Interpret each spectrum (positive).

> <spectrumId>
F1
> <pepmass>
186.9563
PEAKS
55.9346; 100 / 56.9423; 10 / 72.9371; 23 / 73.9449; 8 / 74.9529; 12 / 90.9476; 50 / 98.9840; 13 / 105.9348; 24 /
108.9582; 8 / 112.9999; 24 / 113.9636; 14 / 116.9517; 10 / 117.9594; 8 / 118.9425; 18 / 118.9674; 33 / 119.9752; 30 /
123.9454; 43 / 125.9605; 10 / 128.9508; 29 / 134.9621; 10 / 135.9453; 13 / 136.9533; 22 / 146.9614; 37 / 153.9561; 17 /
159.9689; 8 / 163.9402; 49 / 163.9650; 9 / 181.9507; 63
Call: Reads as inorganic or metal-containing ion. (p = 0.80). tR 2.0 min.

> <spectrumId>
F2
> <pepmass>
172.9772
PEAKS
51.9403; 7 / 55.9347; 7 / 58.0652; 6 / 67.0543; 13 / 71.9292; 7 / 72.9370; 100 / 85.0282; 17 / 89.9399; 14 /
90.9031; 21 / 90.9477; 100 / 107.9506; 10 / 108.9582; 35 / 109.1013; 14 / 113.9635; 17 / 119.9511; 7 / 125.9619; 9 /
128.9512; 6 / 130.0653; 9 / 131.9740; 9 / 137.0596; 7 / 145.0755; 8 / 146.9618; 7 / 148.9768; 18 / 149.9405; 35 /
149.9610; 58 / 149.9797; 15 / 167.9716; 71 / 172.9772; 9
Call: Reads as inorganic or metal-containing ion. (p = 0.80). tR 2.1 min.

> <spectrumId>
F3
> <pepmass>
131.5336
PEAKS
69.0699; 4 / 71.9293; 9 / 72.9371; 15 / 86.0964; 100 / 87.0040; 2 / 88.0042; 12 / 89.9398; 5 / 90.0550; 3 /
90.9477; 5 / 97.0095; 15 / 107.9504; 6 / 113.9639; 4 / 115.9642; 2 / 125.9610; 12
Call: Reads as inorganic or metal-containing ion. A better scan would help confirm this. (p = 0.78). tR 2.1 min.

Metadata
Organism: Mus musculus
Acquired on: Q Exactive
Material: blood serum
Extract: 70% methanol
Project: BAAT knockout mouse metabolome
